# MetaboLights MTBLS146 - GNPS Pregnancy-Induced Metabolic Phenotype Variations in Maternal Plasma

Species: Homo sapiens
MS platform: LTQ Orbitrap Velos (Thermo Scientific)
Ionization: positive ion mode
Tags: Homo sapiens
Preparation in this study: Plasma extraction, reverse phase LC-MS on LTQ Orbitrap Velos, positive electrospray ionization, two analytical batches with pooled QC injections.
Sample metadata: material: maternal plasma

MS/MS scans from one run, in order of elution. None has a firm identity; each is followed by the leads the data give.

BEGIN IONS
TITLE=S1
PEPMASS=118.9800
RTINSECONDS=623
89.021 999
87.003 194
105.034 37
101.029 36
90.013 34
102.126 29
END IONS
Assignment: Likely inorganic or metal-containing ion. This scan alone may not settle the call.

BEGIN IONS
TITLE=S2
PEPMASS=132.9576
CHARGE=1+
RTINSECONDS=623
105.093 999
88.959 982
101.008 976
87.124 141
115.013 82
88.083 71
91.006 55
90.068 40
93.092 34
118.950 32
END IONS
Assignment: Likely inorganic or metal-containing ion. This scan alone may not settle the call.

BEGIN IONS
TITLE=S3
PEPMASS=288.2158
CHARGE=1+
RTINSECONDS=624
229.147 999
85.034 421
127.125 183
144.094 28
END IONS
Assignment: Ion formula probably C15H30NO4+. This scan alone may not settle the call. Some main peaks are unassigned, so the spectrum may be mixed.

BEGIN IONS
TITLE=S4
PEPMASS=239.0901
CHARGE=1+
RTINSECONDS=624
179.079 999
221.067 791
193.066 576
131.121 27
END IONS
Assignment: Ion formula C12H15O5+; adduct and structure open. This scan alone may not settle the call. Some main peaks are unassigned, so the spectrum may be mixed.

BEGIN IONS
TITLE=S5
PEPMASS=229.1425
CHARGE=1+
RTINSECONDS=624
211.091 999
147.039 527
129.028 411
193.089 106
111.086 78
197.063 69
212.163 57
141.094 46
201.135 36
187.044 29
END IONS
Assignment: Ion formula probably C12H21O4+. This scan alone may not settle the call. Some main peaks are unassigned, so the spectrum may be mixed.

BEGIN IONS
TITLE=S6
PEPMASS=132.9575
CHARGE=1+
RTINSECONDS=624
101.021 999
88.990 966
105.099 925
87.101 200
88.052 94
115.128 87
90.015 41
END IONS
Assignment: Likely inorganic or metal-containing ion. This scan alone may not settle the call.

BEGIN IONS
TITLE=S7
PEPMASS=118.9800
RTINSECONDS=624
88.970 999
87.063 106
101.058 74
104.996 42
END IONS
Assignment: Likely inorganic or metal-containing ion. This scan alone may not settle the call.

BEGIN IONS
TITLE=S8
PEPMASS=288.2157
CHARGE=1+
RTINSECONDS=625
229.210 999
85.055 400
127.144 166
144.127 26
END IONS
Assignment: Ion formula probably C15H30NO4+. This scan alone may not settle the call. Some main peaks are unassigned, so the spectrum may be mixed.

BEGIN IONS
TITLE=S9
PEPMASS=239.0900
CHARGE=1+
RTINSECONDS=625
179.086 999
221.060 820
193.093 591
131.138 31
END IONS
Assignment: Ion formula probably C12H15O5+. This scan alone may not settle the call. Some main peaks are unassigned, so the spectrum may be mixed.

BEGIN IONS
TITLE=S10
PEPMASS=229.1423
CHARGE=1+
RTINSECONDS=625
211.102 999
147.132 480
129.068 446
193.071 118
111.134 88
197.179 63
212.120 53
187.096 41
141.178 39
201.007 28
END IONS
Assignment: Ion formula probably C12H21O4+. This scan alone may not settle the call. Some main peaks are unassigned, so the spectrum may be mixed.

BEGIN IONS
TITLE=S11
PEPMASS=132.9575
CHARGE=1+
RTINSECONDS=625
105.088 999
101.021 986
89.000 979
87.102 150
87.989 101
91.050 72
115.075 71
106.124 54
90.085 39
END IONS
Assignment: Likely inorganic or metal-containing ion. This scan alone may not settle the call.

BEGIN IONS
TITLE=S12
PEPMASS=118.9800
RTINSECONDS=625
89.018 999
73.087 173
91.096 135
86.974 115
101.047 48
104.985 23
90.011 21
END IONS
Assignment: Likely inorganic or metal-containing ion. This scan alone may not settle the call.

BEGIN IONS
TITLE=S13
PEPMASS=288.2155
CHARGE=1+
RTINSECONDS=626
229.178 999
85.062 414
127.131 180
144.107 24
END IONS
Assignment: Ion formula probably C15H30NO4+. This scan alone may not settle the call.
Assigned peaks: 229.178 C13H25O3+ (C2H5NO lost)

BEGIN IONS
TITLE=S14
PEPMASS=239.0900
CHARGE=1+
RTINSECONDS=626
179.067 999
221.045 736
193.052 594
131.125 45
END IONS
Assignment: Ion formula probably C12H15O5+. This scan alone may not settle the call. Some main peaks are unassigned, so the spectrum may be mixed.

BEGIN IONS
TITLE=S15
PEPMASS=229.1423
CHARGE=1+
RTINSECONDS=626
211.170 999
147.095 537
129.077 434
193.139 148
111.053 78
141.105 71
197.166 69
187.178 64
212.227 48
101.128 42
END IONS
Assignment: Ion formula C12H21O4+; adduct and structure open. This scan alone may not settle the call. Some main peaks are unassigned, so the spectrum may be mixed.

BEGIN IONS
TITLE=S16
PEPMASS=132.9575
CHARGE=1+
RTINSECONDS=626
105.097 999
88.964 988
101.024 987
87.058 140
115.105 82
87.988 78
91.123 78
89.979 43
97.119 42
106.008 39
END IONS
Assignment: Likely inorganic or metal-containing ion. This scan alone may not settle the call.

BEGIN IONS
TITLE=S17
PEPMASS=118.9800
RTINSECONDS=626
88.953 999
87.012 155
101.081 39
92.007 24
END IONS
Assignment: Likely inorganic or metal-containing ion. This scan alone may not settle the call.

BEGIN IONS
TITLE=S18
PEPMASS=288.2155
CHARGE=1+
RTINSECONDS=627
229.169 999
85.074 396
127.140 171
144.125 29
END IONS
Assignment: Ion formula probably C15H30NO4+. This scan alone may not settle the call.

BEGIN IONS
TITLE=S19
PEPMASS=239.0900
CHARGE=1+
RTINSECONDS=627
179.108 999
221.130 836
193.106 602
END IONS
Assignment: Ion formula C12H15O5+; adduct and structure open. This scan alone may not settle the call. Some main peaks are unassigned, so the spectrum may be mixed.

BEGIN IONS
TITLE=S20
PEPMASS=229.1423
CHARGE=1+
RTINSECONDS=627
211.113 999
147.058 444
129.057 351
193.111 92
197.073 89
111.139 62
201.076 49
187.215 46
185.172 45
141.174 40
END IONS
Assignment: Ion formula C12H21O4+; adduct and structure open. This scan alone may not settle the call. Some main peaks are unassigned, so the spectrum may be mixed.

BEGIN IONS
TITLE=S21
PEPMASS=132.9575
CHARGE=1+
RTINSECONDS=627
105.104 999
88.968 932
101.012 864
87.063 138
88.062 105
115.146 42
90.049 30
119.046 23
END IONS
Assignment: Likely inorganic or metal-containing ion. This scan alone may not settle the call.

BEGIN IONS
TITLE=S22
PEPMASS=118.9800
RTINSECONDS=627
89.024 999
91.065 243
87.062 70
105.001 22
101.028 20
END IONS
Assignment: Likely inorganic or metal-containing ion. This scan alone may not settle the call.

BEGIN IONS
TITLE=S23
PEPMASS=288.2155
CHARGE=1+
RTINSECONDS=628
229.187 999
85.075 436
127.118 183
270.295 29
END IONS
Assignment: Ion formula C15H30NO4+; adduct and structure open. This scan alone may not settle the call. Some main peaks are unassigned, so the spectrum may be mixed.

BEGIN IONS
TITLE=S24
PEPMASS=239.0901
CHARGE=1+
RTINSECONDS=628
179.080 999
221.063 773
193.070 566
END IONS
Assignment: Ion formula C12H15O5+; adduct and structure open. This scan alone may not settle the call. Some main peaks are unassigned, so the spectrum may be mixed.

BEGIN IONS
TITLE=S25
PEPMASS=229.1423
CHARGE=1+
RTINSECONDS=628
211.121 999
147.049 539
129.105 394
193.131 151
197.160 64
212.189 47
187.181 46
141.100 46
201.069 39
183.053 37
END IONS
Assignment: Ion formula probably C12H21O4+. This scan alone may not settle the call. Some main peaks are unassigned, so the spectrum may be mixed.

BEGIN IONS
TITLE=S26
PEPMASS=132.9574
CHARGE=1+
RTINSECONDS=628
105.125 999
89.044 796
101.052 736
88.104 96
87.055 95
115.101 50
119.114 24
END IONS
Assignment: Likely inorganic or metal-containing ion. This scan alone may not settle the call.

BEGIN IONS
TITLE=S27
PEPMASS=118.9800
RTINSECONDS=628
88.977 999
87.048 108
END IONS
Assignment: Likely inorganic or metal-containing ion.

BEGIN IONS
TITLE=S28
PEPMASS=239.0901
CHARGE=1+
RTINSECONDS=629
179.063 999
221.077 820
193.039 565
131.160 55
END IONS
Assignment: Ion formula probably C12H15O5+. This scan alone may not settle the call. Some main peaks are unassigned, so the spectrum may be mixed.

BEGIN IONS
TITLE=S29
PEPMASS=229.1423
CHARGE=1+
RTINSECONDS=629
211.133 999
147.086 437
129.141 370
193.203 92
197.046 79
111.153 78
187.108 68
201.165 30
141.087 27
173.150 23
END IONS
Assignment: Ion formula probably C12H21O4+. This scan alone may not settle the call.
Assigned peaks: 211.133 C12H19O3+ (H2O lost)

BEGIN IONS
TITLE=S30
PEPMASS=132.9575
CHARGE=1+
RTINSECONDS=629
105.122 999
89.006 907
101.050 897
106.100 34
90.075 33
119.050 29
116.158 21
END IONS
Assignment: Likely inorganic or metal-containing ion. This scan alone may not settle the call.

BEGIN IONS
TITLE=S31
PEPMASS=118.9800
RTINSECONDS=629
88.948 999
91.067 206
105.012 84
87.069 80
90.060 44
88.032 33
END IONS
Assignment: Likely inorganic or metal-containing ion. This scan alone may not settle the call.

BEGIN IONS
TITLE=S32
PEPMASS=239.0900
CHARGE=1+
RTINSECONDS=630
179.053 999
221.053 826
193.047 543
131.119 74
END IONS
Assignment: Ion formula probably C12H15O5+. This scan alone may not settle the call. Some main peaks are unassigned, so the spectrum may be mixed.

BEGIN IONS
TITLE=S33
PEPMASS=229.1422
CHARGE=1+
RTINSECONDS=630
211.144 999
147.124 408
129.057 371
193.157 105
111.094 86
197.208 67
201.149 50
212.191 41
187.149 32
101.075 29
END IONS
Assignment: Ion formula probably C12H21O4+. This scan alone may not settle the call. Some main peaks are unassigned, so the spectrum may be mixed.

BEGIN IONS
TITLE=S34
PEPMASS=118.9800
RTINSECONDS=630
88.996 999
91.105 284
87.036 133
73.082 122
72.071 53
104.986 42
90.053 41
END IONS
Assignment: Likely inorganic or metal-containing ion. This scan alone may not settle the call.
